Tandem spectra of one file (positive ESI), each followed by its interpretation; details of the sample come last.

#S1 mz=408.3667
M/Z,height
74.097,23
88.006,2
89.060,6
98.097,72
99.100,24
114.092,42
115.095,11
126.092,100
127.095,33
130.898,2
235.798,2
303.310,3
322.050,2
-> Low-mass fragments fit 126.092 C7H12NO+, 114.092 C6H12NO+, 98.097 C6H12N+, 89.060 C4H9O2+, 74.097 C4H12N+. RT = 11.2 min

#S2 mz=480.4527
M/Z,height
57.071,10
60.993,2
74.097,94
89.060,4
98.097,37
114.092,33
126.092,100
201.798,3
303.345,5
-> Tentative formulas, best first: C29H58N3O2+, score 0.56. The first would be C29H57N3O2 as [M+H]+. Under C29H58N3O2+: fragments: 126.092 C7H12NO+, 114.092 C6H12NO+, 98.097 C6H12N+, 74.097 C4H12N+, 57.071 C4H9+. RT = 11.2 min

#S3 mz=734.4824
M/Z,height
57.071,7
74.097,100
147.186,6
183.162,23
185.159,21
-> Tentative formulas, best first: C34H73NO13P+, score 0.17. Low-mass fragments fit 74.097 C4H12N+. RT = 11.3 min

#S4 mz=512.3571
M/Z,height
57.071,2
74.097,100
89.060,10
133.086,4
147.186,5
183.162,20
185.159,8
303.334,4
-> Tentative formulas, best first: C28H50NO7+, score 0.10. Low-mass fragments fit 89.060 C4H9O2+, 74.097 C4H12N+. RT = 11.3 min

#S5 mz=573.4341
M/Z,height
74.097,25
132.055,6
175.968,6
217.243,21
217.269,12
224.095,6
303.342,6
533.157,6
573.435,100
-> Ion formula C30H62NaO8+; adduct and structure open. Another ion of the same compound would help confirm this. RT = 11.4 min

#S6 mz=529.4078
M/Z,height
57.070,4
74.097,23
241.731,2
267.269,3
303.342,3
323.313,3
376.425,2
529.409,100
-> Ion formula C28H58NaO7+; adduct and structure open. Another ion of the same compound would help confirm this. RT = 11.4 min

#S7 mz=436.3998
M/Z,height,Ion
55.055,3,
56.050,4,
57.071,6,C4H9+
69.071,3,
71.086,4,C5H11+
74.097,13,
81.070,3,
85.102,3,
89.060,13,
95.086,24,C7H11+
97.102,15,C7H13+
112.112,3,
122.097,2,
123.081,5,C8H11O+
133.086,4,
140.107,66,
172.133,100,C9H18NO2+
195.123,3,
303.320,2,
-> Ion formula probably C24H54NO5+. RT = 11.4 min

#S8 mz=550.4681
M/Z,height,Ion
55.055,10,C4H7+
57.071,14,C4H9+
67.055,4,
69.071,23,C5H9+
71.086,9,C5H11+
73.065,4,C4H9O+
74.097,15,
81.070,9,C6H9+
83.086,20,C6H11+
85.102,3,
87.045,3,
89.060,100,
95.086,10,C7H11+
97.102,23,C7H13+
109.102,5,C8H13+
111.117,10,C8H15+
123.117,3,
125.133,3,
133.086,42,
177.112,9,
217.937,9,
283.175,2,
-> [M+NH4]+ of C30H60O7; a weak lead is CCCCCCCCC=CCCCCCCCCOCCOCCOCCOCCOCCOCCO or something close to it. Class: Organooxygen compounds. RT = 11.4 min.
Candidates for C30H60O7 [M+NH4]+, with the chance of each: CCCCCCCCC=CCCCCCCCCOCCOCCOCCOCCOCCOCCO: 0.63; not listed: 0.37

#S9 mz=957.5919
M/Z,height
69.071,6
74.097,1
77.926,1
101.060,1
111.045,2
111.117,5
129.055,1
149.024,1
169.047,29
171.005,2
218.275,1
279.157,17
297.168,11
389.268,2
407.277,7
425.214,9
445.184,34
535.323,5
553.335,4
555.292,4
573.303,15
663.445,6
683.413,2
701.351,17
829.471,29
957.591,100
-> Low-mass fragments fit 111.117 C8H15+, 69.071 C5H9+. RT = 11.4 min

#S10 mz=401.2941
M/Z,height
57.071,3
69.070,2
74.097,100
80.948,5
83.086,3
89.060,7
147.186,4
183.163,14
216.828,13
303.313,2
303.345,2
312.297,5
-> Low-mass fragments fit 89.060 C4H9O2+, 74.097 C4H12N+. RT = 11.5 min

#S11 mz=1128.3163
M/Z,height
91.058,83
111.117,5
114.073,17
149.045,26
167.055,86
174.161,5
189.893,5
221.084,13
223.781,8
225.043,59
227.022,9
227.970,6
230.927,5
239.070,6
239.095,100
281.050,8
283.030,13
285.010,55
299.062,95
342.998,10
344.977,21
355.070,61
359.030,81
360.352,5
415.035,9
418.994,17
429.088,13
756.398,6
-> Likely siloxane background ion. RT = 11.5 min

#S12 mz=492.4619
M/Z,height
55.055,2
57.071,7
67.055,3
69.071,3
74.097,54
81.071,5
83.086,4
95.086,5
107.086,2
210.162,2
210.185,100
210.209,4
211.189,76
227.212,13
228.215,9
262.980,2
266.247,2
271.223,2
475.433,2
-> Low-mass fragments fit 74.097 C4H12N+, 57.071 C4H9+. RT = 11.5 min

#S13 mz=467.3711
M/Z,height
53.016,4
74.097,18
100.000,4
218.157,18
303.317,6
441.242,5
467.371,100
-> Ion formula probably C26H52NaO5+. Another ion of the same compound would help confirm this. RT = 11.5 min

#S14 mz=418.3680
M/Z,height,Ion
57.071,10,C4H9+
71.086,3,
74.097,3,
85.102,2,
93.070,3,
95.086,3,
109.102,2,
119.086,2,
137.097,3,
154.123,5,C9H16NO+
163.111,11,C11H15O+
183.175,10,C12H23O+
200.201,4,C12H26NO+
218.065,5,
219.175,100,C15H23O+
219.200,2,
-> Ion formula probably C27H48NO2+. RT = 11.5 min

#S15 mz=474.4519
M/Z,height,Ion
57.071,10,C4H9+
74.097,100,
149.034,4,
303.314,4,
423.878,4,
-> Ion formula probably C28H60NO4+. A better scan would help confirm this. RT = 11.5 min

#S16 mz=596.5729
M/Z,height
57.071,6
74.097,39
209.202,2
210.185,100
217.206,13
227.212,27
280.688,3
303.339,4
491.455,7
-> Tentative formulas, best first: C36H74N3O3+, score 0.15. Low-mass fragments fit 74.097 C4H12N+. RT = 11.5 min

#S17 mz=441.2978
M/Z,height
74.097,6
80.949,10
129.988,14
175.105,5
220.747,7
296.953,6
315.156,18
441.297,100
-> Ion formula probably C26H42NaO4+. RT = 11.6 min

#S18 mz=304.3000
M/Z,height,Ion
57.071,7,C4H9+
58.066,6,C3H8N+
62.982,2,
63.971,1,
71.086,2,C5H11+
76.073,1,
80.050,34,C5H6N+
80.948,3,
91.055,16,C7H7+
121.150,1,
129.988,6,
137.895,1,
155.917,1,
180.842,1,
212.238,6,C14H30N+ (loss of C7H8)
249.803,1,
297.282,1,
304.300,100,precursor
-> Likely Benzododecinium, CCCCCCCCCCCC[N+](C)(C)Cc1ccccc1 or a close isomer (C21H38N, [M]+). RT = 11.6 min.
Candidates for C21H38N [M]+, with the chance of each: Benzododecinium, CCCCCCCCCCCC[N+](C)(C)Cc1ccccc1: 0.71; Cetylpyridinium, CCCCCCCCCCCCCCCC[n+]1ccccc1: 0.06; not listed: 0.23

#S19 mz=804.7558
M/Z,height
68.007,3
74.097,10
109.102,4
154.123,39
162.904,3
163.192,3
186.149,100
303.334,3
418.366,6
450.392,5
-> Low-mass fragments fit 154.123 C9H16NO+, 74.097 C4H12N+. RT = 11.7 min

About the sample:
Source given for the study: environmental samples
Mass spectrometer: Q Exactive HF
Preparation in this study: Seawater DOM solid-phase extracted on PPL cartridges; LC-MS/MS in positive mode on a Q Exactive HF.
Extract: PPL solid-phase extraction
Material: seawater dissolved organic matter
Setting: ocean cast 43
Method: LC-MS/MS positive mode, Q Exactive HF
Study: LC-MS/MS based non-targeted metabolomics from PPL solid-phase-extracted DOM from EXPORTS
